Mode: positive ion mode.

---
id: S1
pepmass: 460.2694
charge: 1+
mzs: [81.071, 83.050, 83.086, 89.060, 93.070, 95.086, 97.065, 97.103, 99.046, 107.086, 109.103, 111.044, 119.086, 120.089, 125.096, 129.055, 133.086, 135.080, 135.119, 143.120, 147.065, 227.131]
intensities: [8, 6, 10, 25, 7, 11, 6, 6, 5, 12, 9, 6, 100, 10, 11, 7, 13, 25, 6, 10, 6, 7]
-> Best ion formula, uncertain: C26H38NO6+. Estimated probability 0.88. Retention 295 s.
Assigned peaks: m/z 147.065 C6H11O4+; m/z 135.080 C9H11O+; m/z 129.055 C6H9O3+; m/z 125.096 C8H13O+; m/z 119.086 C9H11+; m/z 111.044 C6H7O2+; m/z 107.086 C8H11+; m/z 97.065 C6H9O+; m/z 95.086 C7H11+; m/z 93.070 C7H9+; m/z 83.086 C6H11+; m/z 83.050 C5H7O+; m/z 81.071 C6H9+

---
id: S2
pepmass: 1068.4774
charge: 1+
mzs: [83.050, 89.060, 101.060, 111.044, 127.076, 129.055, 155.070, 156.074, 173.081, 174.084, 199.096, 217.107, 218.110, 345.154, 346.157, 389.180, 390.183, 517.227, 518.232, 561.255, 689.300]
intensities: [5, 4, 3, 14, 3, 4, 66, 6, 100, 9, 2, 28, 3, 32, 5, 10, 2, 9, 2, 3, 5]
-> Small ions: 111.044 C6H7O2+, 83.050 C5H7O+. No formula scored well. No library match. Retention 296 s.

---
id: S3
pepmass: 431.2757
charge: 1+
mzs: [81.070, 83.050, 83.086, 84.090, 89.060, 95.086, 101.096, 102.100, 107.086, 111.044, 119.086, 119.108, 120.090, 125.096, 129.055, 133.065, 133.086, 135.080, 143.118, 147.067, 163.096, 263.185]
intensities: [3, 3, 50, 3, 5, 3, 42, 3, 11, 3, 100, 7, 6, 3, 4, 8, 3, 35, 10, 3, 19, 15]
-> Best ion formula, uncertain: C24H40NaO5+. Another ion of the same compound would help confirm this. Estimated probability 0.53. Retention 296 s.
Assigned peaks: m/z 263.185 C13H27O5+; m/z 163.096 C7H15O4+; m/z 135.080 C9H11O+; m/z 133.065 C9H9O+; m/z 119.086 C9H11+; m/z 107.086 C8H11+; m/z 101.096 C6H13O+; m/z 83.086 C6H11+

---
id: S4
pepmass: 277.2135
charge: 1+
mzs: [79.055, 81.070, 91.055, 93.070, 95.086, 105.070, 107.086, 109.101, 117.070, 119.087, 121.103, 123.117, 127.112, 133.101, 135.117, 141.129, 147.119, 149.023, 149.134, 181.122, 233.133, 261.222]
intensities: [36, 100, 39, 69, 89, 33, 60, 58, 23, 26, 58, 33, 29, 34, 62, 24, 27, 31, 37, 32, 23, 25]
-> Small ions: 127.112 C8H15O+, 123.117 C9H15+, 109.101 C8H13+, 95.086 C7H11+, 81.070 C6H9+. No formula scored well. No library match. Retention 296 s.

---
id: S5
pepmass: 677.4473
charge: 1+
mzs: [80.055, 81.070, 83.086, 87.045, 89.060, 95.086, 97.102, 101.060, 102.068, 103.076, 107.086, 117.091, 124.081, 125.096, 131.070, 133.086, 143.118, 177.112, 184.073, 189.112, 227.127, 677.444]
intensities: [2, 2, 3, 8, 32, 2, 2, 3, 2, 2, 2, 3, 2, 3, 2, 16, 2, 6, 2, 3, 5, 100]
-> Best ion formula, uncertain: C33H66NaO12+. Another ion of the same compound would help confirm this. Estimated probability 0.58. Retention 297 s.
Assigned peaks: m/z 677.444 precursor; m/z 227.127 C12H19O4+; m/z 189.112 C9H17O4+; m/z 177.112 C8H17O4+; m/z 131.070 C6H11O3+; m/z 125.096 C8H13O+; m/z 117.091 C6H13O2+; m/z 107.086 C8H11+; m/z 103.076 C5H11O2+; m/z 101.060 C5H9O2+; m/z 97.102 C7H13+; m/z 95.086 C7H11+; m/z 89.060 C4H9O2+; m/z 87.045 C4H7O2+; m/z 83.086 C6H11+; m/z 81.070 C6H9+

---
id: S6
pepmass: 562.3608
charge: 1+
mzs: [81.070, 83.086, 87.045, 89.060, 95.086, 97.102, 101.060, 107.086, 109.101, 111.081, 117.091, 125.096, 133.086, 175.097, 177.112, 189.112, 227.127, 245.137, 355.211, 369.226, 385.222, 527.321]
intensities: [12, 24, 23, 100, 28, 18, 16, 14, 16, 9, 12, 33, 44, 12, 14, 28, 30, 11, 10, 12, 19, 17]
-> Best ion formula, uncertain: C28H52NO10+. This scan alone may not settle the call. Estimated probability 0.71. Retention 297 s.
Assigned peaks: m/z 527.321 C28H47O9+; m/z 385.222 C20H33O7+; m/z 355.211 C19H31O6+; m/z 189.112 C9H17O4+; m/z 177.112 C8H17O4+; m/z 175.097 C8H15O4+; m/z 125.096 C8H13O+; m/z 117.091 C6H13O2+; m/z 111.081 C7H11O+; m/z 109.101 C8H13+; m/z 107.086 C8H11+; m/z 101.060 C5H9O2+; m/z 97.102 C7H13+; m/z 95.086 C7H11+; m/z 89.060 C4H9O2+; m/z 87.045 C4H7O2+; m/z 83.086 C6H11+; m/z 81.070 C6H9+

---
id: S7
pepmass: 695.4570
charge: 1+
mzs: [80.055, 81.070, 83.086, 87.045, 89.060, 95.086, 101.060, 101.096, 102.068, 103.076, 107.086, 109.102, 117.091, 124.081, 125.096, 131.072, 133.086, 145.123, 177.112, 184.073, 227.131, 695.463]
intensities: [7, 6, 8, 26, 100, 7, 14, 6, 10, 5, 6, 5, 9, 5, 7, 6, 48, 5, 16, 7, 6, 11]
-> Tentative formulas, best first: C35H67O13+ (86% of fragment height). Top candidate: [M+H]+ of C35H66O13. If C35H67O13+: main product ions: 177.112 C8H17O4+, 145.123 C8H17O2+, 125.096 C8H13O+, 117.091 C6H13O2+, 109.102 C8H13+, 107.086 C8H11+, 103.076 C5H11O2+, 101.096 C6H13O+, 101.060 C5H9O2+, 95.086 C7H11+, 89.060 C4H9O2+, 87.045 C4H7O2+, 83.086 C6H11+, 81.070 C6H9+. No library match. Retention 297 s.

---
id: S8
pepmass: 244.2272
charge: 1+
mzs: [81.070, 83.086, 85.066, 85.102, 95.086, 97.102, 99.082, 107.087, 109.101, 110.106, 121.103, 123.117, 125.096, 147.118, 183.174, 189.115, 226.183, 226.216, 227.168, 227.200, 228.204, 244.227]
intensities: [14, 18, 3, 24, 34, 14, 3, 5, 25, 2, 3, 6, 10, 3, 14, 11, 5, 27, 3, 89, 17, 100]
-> Tentatively N-lauroylethanolamine, CCCCCCCCCCCC(=O)NCCO or a related isomer (C14H29NO2, [M+H]+). Likely class: Organonitrogen compounds. Estimated probability 0.51. Retention 298 s.
Assigned peaks: m/z 244.227 precursor; m/z 227.200 C14H27O2+; m/z 226.216 C14H28NO+; m/z 183.174 C12H23O+; m/z 125.096 C8H13O+; m/z 123.117 C9H15+; m/z 109.101 C8H13+; m/z 97.102 C7H13+; m/z 95.086 C7H11+; m/z 85.102 C6H13+; m/z 83.086 C6H11+; m/z 81.070 C6H9+
Possible structures for C14H29NO2 [M+H]+ (probability): 0.51 N-lauroylethanolamine, CCCCCCCCCCCC(=O)NCCO; 0.11 N-(3-hydroxypropyl)undecanamide, CCCCCCCCCCC(=O)NCCCO; 0.05 2-aminoethyl dodecanoate, CCCCCCCCCCCC(=O)OCCN; 0.33 other

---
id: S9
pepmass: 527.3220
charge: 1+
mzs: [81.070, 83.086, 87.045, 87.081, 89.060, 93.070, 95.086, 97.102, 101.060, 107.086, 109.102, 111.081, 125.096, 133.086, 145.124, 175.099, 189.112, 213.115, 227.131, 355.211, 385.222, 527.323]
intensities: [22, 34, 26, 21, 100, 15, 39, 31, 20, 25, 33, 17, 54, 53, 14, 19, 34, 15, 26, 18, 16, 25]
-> Best ion formula, uncertain: C28H47O9+. Estimated probability 0.69. Retention 298 s.
Assigned peaks: m/z 527.323 precursor; m/z 385.222 C20H33O7+; m/z 355.211 C19H31O6+; m/z 189.112 C9H17O4+; m/z 125.096 C8H13O+; m/z 111.081 C7H11O+; m/z 109.102 C8H13+; m/z 107.086 C8H11+; m/z 101.060 C5H9O2+; m/z 97.102 C7H13+; m/z 95.086 C7H11+; m/z 93.070 C7H9+; m/z 89.060 C4H9O2+; m/z 87.081 C5H11O+; m/z 87.045 C4H7O2+; m/z 83.086 C6H11+; m/z 81.070 C6H9+

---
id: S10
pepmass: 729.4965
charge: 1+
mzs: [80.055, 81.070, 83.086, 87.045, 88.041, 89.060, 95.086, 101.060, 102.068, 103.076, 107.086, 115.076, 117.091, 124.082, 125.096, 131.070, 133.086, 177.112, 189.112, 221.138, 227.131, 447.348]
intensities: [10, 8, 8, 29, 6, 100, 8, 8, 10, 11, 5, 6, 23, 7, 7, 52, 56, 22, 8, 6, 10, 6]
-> Likely formula C36H72O14 ([M+H]+, ion C36H73O14+). This scan alone may not settle the call. Estimated probability 0.73. Retention 298 s.
Assigned peaks: m/z 221.138 C10H21O5+; m/z 189.112 C9H17O4+; m/z 177.112 C8H17O4+; m/z 131.070 C6H11O3+; m/z 125.096 C8H13O+; m/z 117.091 C6H13O2+; m/z 115.076 C6H11O2+; m/z 107.086 C8H11+; m/z 103.076 C5H11O2+; m/z 101.060 C5H9O2+; m/z 95.086 C7H11+; m/z 89.060 C4H9O2+; m/z 87.045 C4H7O2+; m/z 83.086 C6H11+; m/z 81.070 C6H9+
Possible structures for C36H72O14 [M+H]+ (probability): 0.06 CC(O)COC(C)COC(C)COC(C)COC(C)COC(C)COC(C)COC(C)COC(C)COC(C)COC(C)COCCC(=O)O; 0.04 CC(O)COC(C)COC(C)COC(C)COC(C)COC(C)COC(C)COC(C)COC(C)COC(C)COC(C)COC(C)C(=O)O (in silico); 0.90 other

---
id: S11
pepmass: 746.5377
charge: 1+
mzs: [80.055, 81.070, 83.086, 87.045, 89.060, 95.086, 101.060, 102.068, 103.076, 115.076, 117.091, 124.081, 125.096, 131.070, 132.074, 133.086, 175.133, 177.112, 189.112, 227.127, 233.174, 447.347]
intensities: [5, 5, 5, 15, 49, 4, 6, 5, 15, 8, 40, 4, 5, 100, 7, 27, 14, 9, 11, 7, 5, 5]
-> Small ions: 131.070 C6H11O3+, 125.096 C8H13O+, 117.091 C6H13O2+, 115.076 C6H11O2+, 103.076 C5H11O2+, 101.060 C5H9O2+, 89.060 C4H9O2+, 87.045 C4H7O2+, 81.070 C6H9+. Tentative formulas, best first: C40H76NO11+ (87% of fragment height). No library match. Retention 299 s.

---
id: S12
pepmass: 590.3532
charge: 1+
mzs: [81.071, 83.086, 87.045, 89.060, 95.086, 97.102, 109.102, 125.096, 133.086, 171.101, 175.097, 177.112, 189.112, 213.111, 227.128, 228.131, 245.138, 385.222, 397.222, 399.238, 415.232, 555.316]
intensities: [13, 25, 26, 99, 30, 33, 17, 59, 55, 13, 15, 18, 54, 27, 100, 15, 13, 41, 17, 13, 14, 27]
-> Best ion formula, uncertain: C29H52NO11+. Retention 299 s.
Assigned peaks: m/z 555.316 C29H47O10+; m/z 415.232 C21H35O8+; m/z 399.238 C21H35O7+; m/z 397.222 C21H33O7+; m/z 385.222 C20H33O7+; m/z 245.138 C12H21O5+; m/z 227.128 C12H19O4+; m/z 189.112 C9H17O4+; m/z 177.112 C8H17O4+; m/z 175.097 C8H15O4+; m/z 171.101 C9H15O3+; m/z 125.096 C8H13O+; m/z 109.102 C8H13+; m/z 97.102 C7H13+; m/z 95.086 C7H11+; m/z 89.060 C4H9O2+; m/z 87.045 C4H7O2+; m/z 83.086 C6H11+; m/z 81.071 C6H9+

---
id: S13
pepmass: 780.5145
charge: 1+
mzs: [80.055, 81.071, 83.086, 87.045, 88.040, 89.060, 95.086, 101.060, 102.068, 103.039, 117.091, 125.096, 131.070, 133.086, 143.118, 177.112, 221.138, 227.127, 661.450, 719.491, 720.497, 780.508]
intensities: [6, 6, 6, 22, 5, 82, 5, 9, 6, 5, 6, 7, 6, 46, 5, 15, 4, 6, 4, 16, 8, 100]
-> Losses from the precursor: C2H4O2 to 720.497. Small ions: 131.070 C6H11O3+, 125.096 C8H13O+, 117.091 C6H13O2+, 103.039 C4H7O3+, 101.060 C5H9O2+, 95.086 C7H11+, 89.060 C4H9O2+, 88.040 C3H6NO2+, 87.045 C4H7O2+, 83.086 C6H11+, 81.071 C6H9+. No formula scored well. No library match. Retention 300 s.

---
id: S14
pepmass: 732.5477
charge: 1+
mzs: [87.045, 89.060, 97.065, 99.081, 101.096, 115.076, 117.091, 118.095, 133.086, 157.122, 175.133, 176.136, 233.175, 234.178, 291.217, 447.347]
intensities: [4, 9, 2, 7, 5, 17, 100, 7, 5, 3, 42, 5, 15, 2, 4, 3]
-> Tentatively PPG (12), CC(O)COC(C)COC(C)COC(C)COC(C)COC(C)COC(C)COC(C)COC(C)COC(C)COC(C)COC(C)CO (C36H74O13, [M+NH4]+). Likely class: Organooxygen compounds. Estimated probability 0.69. Retention 300 s.
Assigned peaks: m/z 233.175 C12H25O4+; m/z 175.133 C9H19O3+; m/z 117.091 C6H13O2+; m/z 115.076 C6H11O2+; m/z 101.096 C6H13O+; m/z 99.081 C6H11O+; m/z 89.060 C4H9O2+; m/z 87.045 C4H7O2+
Possible structures for C36H74O13 [M+NH4]+ (probability): 0.69 PPG (12), CC(O)COC(C)COC(C)COC(C)COC(C)COC(C)COC(C)COC(C)COC(C)COC(C)COC(C)COC(C)CO; 0.05 OCCCOCCCOCCCOCCCOCCCOCCCOCCCOCCCOCCCOCCCOCCCOCCCO; 0.26 other

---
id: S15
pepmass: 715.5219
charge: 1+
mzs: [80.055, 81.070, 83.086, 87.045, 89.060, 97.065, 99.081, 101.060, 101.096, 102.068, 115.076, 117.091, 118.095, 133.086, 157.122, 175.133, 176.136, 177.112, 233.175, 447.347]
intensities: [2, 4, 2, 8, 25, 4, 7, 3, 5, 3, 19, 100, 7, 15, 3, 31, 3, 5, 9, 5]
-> Tentatively PPG (12), CC(O)COC(C)COC(C)COC(C)COC(C)COC(C)COC(C)COC(C)COC(C)COC(C)COC(C)COC(C)CO (C36H74O13, [M+H]+). Likely class: Organooxygen compounds. This scan alone may not settle the call. Estimated probability 0.57. Retention 300 s.
Assigned peaks: m/z 233.175 C12H25O4+; m/z 177.112 C8H17O4+; m/z 175.133 C9H19O3+; m/z 117.091 C6H13O2+; m/z 115.076 C6H11O2+; m/z 101.096 C6H13O+; m/z 99.081 C6H11O+; m/z 97.065 C6H9O+; m/z 89.060 C4H9O2+; m/z 87.045 C4H7O2+
Possible structures for C36H74O13 [M+H]+ (probability): 0.57 PPG (12), CC(O)COC(C)COC(C)COC(C)COC(C)COC(C)COC(C)COC(C)COC(C)COC(C)COC(C)COC(C)CO; 0.43 other

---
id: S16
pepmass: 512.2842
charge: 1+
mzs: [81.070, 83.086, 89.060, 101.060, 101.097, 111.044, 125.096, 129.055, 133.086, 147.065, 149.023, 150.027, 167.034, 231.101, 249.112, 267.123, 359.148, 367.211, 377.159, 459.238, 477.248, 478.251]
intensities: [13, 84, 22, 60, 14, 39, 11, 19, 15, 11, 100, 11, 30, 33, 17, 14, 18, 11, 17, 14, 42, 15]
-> Best ion formula, uncertain: C26H42NO9+. Estimated probability 0.55. Retention 300 s.
Assigned peaks: m/z 477.248 C26H37O8+; m/z 459.238 C26H35O7+; m/z 367.211 C20H31O6+; m/z 267.123 C14H19O5+; m/z 249.112 C14H17O4+; m/z 231.101 C14H15O3+; m/z 167.034 C8H7O4+; m/z 149.023 C8H5O3+; m/z 147.065 C6H11O4+; m/z 129.055 C6H9O3+; m/z 125.096 C8H13O+; m/z 111.044 C6H7O2+; m/z 101.097 C6H13O+; m/z 101.060 C5H9O2+; m/z 89.060 C4H9O2+; m/z 83.086 C6H11+; m/z 81.070 C6H9+
Possible structures for C26H38O9 [M+NH4]+ (probability): 0.24 O=C(O)CCCCC(=O)OCCCCCCOC(=O)c1ccc(C(=O)OCCCCCCO)cc1; 0.76 other

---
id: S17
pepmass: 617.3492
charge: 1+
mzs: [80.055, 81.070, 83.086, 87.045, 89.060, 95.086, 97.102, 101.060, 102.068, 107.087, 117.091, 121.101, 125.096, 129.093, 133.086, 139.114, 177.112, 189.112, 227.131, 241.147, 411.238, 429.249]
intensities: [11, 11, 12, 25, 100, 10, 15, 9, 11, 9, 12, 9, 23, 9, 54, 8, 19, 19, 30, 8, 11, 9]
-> Best ion formula, uncertain: C31H53O12+. Another ion of the same compound would help confirm this. Estimated probability 0.75. Retention 301 s.
Assigned peaks: m/z 429.249 C22H37O8+; m/z 411.238 C22H35O7+; m/z 189.112 C9H17O4+; m/z 177.112 C8H17O4+; m/z 125.096 C8H13O+; m/z 121.101 C9H13+; m/z 117.091 C6H13O2+; m/z 101.060 C5H9O2+; m/z 97.102 C7H13+; m/z 95.086 C7H11+; m/z 89.060 C4H9O2+; m/z 87.045 C4H7O2+; m/z 83.086 C6H11+; m/z 81.070 C6H9+

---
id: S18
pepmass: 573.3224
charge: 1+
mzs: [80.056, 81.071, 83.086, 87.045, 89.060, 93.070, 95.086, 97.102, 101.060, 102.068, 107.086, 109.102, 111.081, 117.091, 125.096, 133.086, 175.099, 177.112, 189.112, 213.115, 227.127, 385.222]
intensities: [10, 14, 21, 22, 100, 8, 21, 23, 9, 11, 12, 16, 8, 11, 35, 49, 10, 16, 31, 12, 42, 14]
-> Small ions: 125.096 C8H13O+, 117.091 C6H13O2+, 111.081 C7H11O+, 109.102 C8H13+, 107.086 C8H11+, 101.060 C5H9O2+, 97.102 C7H13+, 95.086 C7H11+, 93.070 C7H9+, 89.060 C4H9O2+, 87.045 C4H7O2+, 83.086 C6H11+, 81.071 C6H9+. Tentative formulas, best first: C24H49N2O13+ (93% of fragment height). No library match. Retention 301 s.

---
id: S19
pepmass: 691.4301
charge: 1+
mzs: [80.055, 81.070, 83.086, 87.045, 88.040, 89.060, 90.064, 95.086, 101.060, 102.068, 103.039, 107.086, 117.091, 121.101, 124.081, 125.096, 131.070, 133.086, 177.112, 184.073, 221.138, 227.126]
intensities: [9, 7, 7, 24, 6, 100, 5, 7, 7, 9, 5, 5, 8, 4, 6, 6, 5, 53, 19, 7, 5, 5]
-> Small ions: 131.070 C6H11O3+, 125.096 C8H13O+, 117.091 C6H13O2+, 101.060 C5H9O2+, 95.086 C7H11+, 89.060 C4H9O2+, 88.040 C3H6NO2+, 87.045 C4H7O2+, 83.086 C6H11+, 81.070 C6H9+. No formula scored well. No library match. Retention 301 s.

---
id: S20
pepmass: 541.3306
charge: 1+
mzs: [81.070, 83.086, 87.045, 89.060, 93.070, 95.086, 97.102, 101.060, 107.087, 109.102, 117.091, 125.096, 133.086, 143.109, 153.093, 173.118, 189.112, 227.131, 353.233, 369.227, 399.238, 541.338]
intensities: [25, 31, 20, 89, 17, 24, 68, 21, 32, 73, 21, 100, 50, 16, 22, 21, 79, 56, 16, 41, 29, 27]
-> Small ions: 173.118 C9H17O3+, 125.096 C8H13O+, 117.091 C6H13O2+, 109.102 C8H13+, 101.060 C5H9O2+, 97.102 C7H13+, 95.086 C7H11+, 93.070 C7H9+, 89.060 C4H9O2+, 87.045 C4H7O2+, 83.086 C6H11+, 81.070 C6H9+. No formula scored well. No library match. Retention 302 s.

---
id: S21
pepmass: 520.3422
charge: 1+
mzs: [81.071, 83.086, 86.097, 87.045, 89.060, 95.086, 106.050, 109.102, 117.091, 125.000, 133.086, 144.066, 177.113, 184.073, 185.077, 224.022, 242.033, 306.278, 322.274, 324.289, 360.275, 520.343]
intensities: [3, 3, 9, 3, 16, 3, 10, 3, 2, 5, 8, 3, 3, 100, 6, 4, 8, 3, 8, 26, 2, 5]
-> Likely formula C26H50NO7P ([M+H]+, ion C26H51NO7P+). This scan alone may not settle the call. Estimated probability 0.70. Retention 302 s.
Assigned peaks: m/z 520.343 precursor; m/z 324.289 C20H38NO2+; m/z 322.274 C20H36NO2+; m/z 184.073 C5H15NO4P+; m/z 125.000 C2H6O4P+; m/z 106.050 C3H8NO3+; m/z 86.097 C5H12N+

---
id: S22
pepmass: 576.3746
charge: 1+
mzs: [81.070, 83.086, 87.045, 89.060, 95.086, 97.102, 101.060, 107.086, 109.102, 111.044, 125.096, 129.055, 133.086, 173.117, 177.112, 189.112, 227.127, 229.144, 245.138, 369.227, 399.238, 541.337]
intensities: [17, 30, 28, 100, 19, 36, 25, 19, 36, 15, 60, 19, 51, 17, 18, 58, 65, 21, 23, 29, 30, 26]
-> Best ion formula, uncertain: C29H54NO10+. Retention 303 s.
Assigned peaks: m/z 541.337 C29H49O9+; m/z 399.238 C21H35O7+; m/z 369.227 C20H33O6+; m/z 245.138 C12H21O5+; m/z 229.144 C12H21O4+; m/z 227.127 C12H19O4+; m/z 189.112 C9H17O4+; m/z 177.112 C8H17O4+; m/z 173.117 C9H17O3+; m/z 129.055 C6H9O3+; m/z 125.096 C8H13O+; m/z 111.044 C6H7O2+; m/z 109.102 C8H13+; m/z 107.086 C8H11+; m/z 101.060 C5H9O2+; m/z 97.102 C7H13+; m/z 95.086 C7H11+; m/z 89.060 C4H9O2+; m/z 87.045 C4H7O2+; m/z 83.086 C6H11+; m/z 81.070 C6H9+

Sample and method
Listed for the study as a whole: Homo sapiens, environmental samples
Acquired on: Orbitrap (Q-Exactive)
Study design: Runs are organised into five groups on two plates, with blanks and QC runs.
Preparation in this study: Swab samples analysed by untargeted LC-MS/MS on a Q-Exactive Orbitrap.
Material: swab
Repository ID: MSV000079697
